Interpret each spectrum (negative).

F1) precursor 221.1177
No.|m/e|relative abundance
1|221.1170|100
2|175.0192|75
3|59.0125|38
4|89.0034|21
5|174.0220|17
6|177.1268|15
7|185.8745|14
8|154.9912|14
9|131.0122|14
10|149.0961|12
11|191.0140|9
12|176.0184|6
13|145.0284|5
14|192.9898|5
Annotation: Mass differences fit CO2 to 177.1268. Retention time: 749 s. Collision energy 30.

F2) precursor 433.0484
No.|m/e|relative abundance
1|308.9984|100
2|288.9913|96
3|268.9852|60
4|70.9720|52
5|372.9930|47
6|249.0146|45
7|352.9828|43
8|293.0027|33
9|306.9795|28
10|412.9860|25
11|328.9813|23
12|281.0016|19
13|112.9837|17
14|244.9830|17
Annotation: Ranked ion formulas (unconfirmed): C14H17N4O8S2- 0.08. Retention time: 776 s. Collision energy 30.

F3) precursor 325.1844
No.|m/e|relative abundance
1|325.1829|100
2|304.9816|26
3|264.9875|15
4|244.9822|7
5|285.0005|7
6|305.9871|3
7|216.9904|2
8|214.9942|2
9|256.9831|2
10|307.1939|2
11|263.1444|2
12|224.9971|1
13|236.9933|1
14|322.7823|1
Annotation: Best ion formula, uncertain: C18H29O3S-. Retention time: 779 s. Collision energy 30.

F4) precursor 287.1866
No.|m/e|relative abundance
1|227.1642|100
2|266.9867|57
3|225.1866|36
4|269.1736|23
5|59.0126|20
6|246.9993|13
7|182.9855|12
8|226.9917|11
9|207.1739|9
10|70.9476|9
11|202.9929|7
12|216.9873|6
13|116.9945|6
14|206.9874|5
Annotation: Mass differences fit H2O to 269.1736, C2H4O2 to 227.1642. Retention time: 832 s. Collision energy 30.

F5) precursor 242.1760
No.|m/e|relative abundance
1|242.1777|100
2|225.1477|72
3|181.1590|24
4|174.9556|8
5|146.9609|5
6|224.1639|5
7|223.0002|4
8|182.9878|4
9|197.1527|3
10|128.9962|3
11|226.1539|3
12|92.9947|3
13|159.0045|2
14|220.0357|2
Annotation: Mass differences fit NH3 to 225.1477. Ranked ion formulas (unconfirmed): C13H24NO3- 0.94. Top candidate: [M-H]- of C13H25NO3. If C13H24NO3-: fragments: 225.1477 C13H21O3-, 224.1639 C13H22NO2-, 197.1527 C12H21O2-, 181.1590 C12H21O-. Retention time: 856 s. Collision energy 30.

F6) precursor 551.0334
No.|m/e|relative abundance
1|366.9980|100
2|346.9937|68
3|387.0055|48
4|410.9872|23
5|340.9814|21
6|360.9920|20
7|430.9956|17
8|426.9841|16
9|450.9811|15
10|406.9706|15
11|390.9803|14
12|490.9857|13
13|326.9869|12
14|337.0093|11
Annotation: No annotation. Retention time: 860 s. Collision energy 30.

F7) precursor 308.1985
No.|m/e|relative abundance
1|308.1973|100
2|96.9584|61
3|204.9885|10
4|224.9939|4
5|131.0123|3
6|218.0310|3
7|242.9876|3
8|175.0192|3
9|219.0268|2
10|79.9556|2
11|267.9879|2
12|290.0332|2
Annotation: Best ion formula, uncertain: C15H31O4S-. The selected precursor is its M+1 isotope peak. Estimated probability 0.72. Retention time: 863 s. Collision energy 30.

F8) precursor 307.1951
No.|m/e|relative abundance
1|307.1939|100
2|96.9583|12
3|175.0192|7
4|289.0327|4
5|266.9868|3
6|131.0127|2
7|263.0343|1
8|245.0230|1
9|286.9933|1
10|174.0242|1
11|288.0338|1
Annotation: Likely formula C15H32O4S ([M-H]-, ion C15H31O4S-). Retention time: 864 s. Collision energy 30.

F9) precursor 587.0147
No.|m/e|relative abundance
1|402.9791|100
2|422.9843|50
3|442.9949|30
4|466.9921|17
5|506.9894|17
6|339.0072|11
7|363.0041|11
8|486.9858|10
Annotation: Likely inorganic or metal-containing ion. A better scan would help confirm this. Estimated probability 0.78. Retention time: 864 s. Collision energy 30.

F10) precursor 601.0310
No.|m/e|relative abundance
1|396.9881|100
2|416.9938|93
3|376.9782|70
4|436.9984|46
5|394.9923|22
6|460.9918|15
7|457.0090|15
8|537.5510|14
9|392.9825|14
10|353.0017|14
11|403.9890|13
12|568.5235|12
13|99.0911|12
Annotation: Ranked ion formulas (unconfirmed): C16H18N4O19P- 0.11. Retention time: 867 s. Collision energy 30.

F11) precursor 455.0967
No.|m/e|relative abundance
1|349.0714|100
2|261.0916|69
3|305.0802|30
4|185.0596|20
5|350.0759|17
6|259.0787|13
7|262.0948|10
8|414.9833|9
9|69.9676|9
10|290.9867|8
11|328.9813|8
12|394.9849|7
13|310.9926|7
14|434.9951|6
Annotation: Ranked ion formulas (unconfirmed): C22H14F3N4O4- 0.11. Retention time: 874 s. Collision energy 30.

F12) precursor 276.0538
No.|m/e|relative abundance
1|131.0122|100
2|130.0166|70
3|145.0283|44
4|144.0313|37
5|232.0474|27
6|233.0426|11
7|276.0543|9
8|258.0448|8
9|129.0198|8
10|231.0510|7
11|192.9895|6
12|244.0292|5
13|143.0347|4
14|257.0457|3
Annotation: Ranked ion formulas (unconfirmed): C13H11ClN3O2- 0.26. Retention time: 875 s. Collision energy 30.

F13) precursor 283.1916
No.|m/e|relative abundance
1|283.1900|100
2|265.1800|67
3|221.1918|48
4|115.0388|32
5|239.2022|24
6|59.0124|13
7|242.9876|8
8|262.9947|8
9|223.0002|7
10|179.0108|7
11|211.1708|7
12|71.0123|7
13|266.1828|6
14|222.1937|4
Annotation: Likely formula C16H28O4 ([M-H]-, ion C16H27O4-). Retention time: 888 s. Collision energy 30.

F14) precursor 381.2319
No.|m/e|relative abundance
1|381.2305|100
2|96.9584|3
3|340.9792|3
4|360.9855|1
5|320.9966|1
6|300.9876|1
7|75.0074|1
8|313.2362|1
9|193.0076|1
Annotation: Likely formula C18H38O6S ([M-H]-, ion C18H37O6S-). Retention time: 895 s. Collision energy 30.

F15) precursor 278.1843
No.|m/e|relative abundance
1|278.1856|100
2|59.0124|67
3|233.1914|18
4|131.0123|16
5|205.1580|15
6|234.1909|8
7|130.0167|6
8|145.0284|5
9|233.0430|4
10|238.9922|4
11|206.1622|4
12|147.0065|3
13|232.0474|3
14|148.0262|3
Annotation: No confident match or formula. Retention time: 908 s. Collision energy 30.

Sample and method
Sample origin: Homo sapiens
Mass spectrometer: Agilent 6545 QTOF
Study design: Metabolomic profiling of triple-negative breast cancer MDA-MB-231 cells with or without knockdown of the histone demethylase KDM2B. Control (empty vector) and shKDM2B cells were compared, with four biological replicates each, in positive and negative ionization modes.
Sample: extract: 80% methanol; strain: MDA-MB-231; genotype: KDM2B knockdown (shKDM2B); material: breast cancer cells; chromatography: Reversed phase; Agilent InfityLab Poroshell 120 SB-C18 (100 x 2.1mm, 2.7um)
Dataset: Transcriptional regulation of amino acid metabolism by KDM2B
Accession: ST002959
